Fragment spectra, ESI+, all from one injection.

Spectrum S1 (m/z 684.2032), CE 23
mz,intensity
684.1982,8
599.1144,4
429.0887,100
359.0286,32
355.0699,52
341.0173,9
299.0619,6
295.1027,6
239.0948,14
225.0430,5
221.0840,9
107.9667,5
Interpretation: Likely siloxane background ion. Estimated probability 0.95. It comes off at 3.7 min.

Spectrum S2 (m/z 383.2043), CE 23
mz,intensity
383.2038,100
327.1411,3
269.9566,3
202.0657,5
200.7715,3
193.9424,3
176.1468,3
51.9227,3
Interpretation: Tentative composition C18H32NaO7+. This scan alone may not settle the call. It comes off at 3.7 min.

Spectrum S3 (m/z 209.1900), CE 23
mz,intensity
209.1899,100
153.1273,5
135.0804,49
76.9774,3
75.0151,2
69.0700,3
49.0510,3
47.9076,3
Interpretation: Composition C14H25O+; not identified further. This scan alone may not settle the call. The spectrum may be mixed. It comes off at 3.7 min.

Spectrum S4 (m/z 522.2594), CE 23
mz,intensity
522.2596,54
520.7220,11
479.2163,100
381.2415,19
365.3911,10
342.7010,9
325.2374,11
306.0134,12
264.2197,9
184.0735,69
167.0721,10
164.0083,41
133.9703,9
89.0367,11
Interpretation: Tentative composition C25H42NNaO7P+. Class: Glycerophospholipids. This scan alone may not settle the call. Estimated probability 0.81. It comes off at 3.7 min.
Peaks:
  164.0083: C2H8NNaO4P+
  325.2374: C19H33O4+
  381.2415: C21H36NO3P+•
  479.2163: C23H37NaO7P+ loss of C2H5N
  522.2596: precursor

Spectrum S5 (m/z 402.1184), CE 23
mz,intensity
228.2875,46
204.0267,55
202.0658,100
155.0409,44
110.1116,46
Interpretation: Tentative composition C20H20NO8+. Another ion of the same compound would help confirm this. Estimated probability 0.85. It comes off at 3.7 min.
Peaks:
  202.0658: C15H8N+
  204.0267: C7H8O7+•

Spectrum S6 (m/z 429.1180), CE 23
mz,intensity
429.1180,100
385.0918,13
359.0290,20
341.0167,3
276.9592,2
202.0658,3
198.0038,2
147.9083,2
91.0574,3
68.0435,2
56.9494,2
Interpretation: Likely siloxane background ion. Estimated probability 0.95. It comes off at 3.6 min.

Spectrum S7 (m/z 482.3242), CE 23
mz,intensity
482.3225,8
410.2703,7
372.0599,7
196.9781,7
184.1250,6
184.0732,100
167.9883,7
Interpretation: Formula candidates: C23H49NO7P+ 0.58. It comes off at 3.6 min.

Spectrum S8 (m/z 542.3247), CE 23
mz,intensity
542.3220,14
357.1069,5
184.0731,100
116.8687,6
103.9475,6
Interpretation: A weak lead: LPC 20:5, C28H48NO7P, [M+H]+. Estimated probability 0.51. It comes off at 3.6 min.
Peaks:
  184.0731: C5H15NO4P+
  542.3220: precursor

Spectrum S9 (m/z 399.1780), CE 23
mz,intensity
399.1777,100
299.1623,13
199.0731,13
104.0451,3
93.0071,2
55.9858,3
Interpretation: Tentative composition C21H28NaO6+. Estimated probability 0.56. The spectrum may be mixed. It comes off at 3.6 min.
Peaks:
  199.0731: C11H12NaO2+
  299.1623: C17H24NaO3+
  399.1777: precursor

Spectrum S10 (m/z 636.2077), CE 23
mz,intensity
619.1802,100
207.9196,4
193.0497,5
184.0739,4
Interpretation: Tentative composition C33H34NO12+. This scan alone may not settle the call. Estimated probability 0.87. It comes off at 3.7 min.
Peaks:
  193.0497: C10H9O4+
  619.1802: C33H31O12+ loss of NH3

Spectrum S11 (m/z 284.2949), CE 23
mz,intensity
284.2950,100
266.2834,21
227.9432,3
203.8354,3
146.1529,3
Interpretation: Ion C18H38NO+, likely [M+H]+ of C18H37NO; structure open. Estimated probability 0.76. It comes off at 3.5 min.
Peaks:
  146.1529: C8H20NO+
  266.2834: C18H36N+ loss of H2O
  284.2950: precursor

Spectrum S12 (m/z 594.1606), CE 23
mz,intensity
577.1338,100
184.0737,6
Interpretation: Tentative composition C30H28NO12+. Estimated probability 0.72. It comes off at 3.7 min.
Peaks:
  577.1338: C30H25O12+ loss of NH3

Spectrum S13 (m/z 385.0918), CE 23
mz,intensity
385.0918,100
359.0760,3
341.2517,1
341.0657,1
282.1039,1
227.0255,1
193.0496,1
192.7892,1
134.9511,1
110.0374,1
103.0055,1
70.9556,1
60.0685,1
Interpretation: Tentative composition C20H17O8+. This scan alone may not settle the call. It comes off at 3.7 min.

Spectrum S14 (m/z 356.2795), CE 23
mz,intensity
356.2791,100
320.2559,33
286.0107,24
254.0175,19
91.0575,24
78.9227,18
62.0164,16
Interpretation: Tentative composition C20H38NO4+. This scan alone may not settle the call. It comes off at 3.7 min.

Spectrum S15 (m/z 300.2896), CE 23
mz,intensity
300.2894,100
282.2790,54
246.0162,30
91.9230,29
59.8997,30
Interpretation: Ion C18H38NO2+, likely [M+H]+ of C18H37NO2; structure open. It comes off at 3.7 min.

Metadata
Sample origin: Homo sapiens
Mass spectrometer: Thermo Orbitrap Exploris 240
Time: 24 hours post infection
Treatment: mock infection
Strain: HFF-hTERT fibroblasts
Material: cultured fibroblast cells
Sample: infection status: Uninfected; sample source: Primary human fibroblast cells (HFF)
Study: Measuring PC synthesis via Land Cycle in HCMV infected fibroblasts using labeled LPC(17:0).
